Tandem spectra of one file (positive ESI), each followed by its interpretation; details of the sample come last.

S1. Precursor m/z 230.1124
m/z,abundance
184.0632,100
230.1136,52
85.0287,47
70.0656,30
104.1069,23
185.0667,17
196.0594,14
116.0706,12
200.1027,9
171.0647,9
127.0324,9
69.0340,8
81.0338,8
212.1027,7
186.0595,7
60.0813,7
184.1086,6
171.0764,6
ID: The ion is C9H16N3O4+. This scan alone may not settle the call. RT 91 s.

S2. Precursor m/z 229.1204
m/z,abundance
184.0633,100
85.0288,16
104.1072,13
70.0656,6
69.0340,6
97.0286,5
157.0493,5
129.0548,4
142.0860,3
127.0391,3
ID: Precursor loses C2H7N to 184.0633. Low-mass fragments fit 104.1072 C5H14NO+, 97.0286 C5H5O2+, 85.0288 C4H5O2+, 70.0656 C4H8N+, 69.0340 C4H5O+. RT 92 s.

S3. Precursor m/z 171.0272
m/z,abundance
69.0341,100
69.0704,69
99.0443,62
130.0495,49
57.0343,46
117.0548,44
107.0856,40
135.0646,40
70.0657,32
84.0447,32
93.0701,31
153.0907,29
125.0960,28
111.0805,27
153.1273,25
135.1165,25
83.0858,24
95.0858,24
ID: Low-mass fragments fit 99.0443 C5H7O2+, 69.0341 C4H5O+. RT 93 s.

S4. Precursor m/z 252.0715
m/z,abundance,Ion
149.0226,100,
252.0712,69,C9H10N5O4+ precursor
162.0770,36,C7H8N5+
136.0618,35,C5H6N5+
59.0497,27,C3H7O+
101.0598,26,
120.0567,15,
150.0259,14,
139.0582,12,
192.0518,12,C7H6N5O2+
234.0615,12,C9H8N5O3+
206.0674,11,C8H8N5O2+
161.9967,11,
176.9831,11,
98.9843,9,
120.0813,9,
148.9902,9,
171.0222,8,
ID: Best ion formula, uncertain: C9H10N5O4+. RT 113 s.
Structure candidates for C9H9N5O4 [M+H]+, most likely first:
0.38 2-(9H-purin-6-ylamino)butanedioic acid, O=C(O)CC(Nc1ncnc2[nH]cnc12)C(=O)O
0.06 2-(6-aminopurin-9-yl)butanedioic acid, Nc1ncnc2c1ncn2C(CC(=O)O)C(=O)O
0.56 other

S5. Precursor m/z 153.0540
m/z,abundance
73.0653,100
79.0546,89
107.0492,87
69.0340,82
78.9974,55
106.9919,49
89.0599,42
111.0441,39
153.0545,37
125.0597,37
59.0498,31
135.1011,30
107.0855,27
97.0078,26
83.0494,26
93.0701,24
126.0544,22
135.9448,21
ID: The ion is C8H9O3+. RT 126 s.

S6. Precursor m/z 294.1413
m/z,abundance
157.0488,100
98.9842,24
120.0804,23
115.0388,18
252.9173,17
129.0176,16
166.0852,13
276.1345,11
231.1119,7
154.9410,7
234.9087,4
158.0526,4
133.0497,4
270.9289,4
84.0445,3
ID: Low-mass fragments fit 120.0804 C8H10N+, 115.0388 C5H7O3+. Possible markers: 120.0804 (phenylalanine immonium). Tentative formulas, best first: C12H21N3NaO4+, score 0.15. RT 128 s.

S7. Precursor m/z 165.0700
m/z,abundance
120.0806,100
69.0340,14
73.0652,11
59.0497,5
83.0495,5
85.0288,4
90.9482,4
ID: Low-mass fragments fit 73.0652 C4H9O+, 59.0497 C3H7O+. RT 139 s.

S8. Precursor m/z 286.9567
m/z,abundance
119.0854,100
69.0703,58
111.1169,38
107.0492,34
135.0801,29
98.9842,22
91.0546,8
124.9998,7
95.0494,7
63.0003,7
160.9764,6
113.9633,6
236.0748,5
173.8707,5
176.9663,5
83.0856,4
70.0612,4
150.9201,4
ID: Low-mass fragments fit 69.0703 C5H9+. RT 190 s.

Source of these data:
The study covers: Bacteria, Fungi
Acquired on: Q Exactive Plus
This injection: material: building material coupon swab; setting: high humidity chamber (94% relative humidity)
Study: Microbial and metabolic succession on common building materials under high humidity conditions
Tags: metabolomics, built environment
